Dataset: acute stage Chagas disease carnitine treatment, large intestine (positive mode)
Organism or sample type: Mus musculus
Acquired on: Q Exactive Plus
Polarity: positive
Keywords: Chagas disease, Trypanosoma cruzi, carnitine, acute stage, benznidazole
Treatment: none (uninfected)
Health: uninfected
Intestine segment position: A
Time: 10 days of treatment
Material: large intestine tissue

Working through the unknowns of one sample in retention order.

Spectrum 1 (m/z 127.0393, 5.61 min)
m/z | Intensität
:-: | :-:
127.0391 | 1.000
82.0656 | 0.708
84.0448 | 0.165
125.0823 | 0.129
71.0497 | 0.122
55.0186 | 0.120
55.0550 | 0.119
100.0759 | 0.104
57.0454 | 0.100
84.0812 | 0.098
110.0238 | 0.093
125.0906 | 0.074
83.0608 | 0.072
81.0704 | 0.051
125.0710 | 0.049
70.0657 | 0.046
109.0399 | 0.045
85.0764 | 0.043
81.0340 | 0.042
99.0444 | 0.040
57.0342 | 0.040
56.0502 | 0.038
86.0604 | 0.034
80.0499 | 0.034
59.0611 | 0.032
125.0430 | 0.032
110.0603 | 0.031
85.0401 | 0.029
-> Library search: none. No confident formula. Low-mass fragments fit 99.0444 C5H7O2+, 81.0340 C5H5O+, 71.0497 C4H7O+, 57.0454 C2H5N2+, 57.0342 C3H5O+, 55.0550 C4H7+, 55.0186 C3H3O+.

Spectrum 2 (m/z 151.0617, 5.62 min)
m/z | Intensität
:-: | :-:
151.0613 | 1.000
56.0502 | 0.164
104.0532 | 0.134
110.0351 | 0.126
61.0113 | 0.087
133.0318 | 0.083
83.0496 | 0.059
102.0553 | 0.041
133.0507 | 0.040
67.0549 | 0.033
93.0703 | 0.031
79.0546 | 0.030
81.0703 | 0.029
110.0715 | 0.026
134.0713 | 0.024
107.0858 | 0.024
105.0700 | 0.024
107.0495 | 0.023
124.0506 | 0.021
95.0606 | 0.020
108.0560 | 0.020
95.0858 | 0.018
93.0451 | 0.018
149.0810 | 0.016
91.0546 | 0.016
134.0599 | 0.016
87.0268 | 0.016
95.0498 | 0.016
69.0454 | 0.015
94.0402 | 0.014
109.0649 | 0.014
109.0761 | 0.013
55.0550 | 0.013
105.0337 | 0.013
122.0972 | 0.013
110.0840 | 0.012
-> Ion formula C6H7N4O+; adduct and structure open.

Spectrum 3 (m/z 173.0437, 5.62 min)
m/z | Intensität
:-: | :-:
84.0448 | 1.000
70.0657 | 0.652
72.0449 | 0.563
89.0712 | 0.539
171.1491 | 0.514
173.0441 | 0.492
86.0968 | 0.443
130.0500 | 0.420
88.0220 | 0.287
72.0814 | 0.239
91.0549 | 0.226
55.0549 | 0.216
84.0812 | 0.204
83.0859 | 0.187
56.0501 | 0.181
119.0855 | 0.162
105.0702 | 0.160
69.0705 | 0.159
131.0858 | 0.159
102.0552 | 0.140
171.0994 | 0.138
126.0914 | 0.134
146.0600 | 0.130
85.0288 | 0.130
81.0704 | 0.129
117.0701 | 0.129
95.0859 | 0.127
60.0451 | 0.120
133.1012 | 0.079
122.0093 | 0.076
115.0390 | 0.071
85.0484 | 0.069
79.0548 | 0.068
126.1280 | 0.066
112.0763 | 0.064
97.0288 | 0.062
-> Ion formula C6H6N4NaO+; adduct and structure open. Another ion of the same compound would help confirm this. Some main peaks are unassigned, so the spectrum may be mixed.
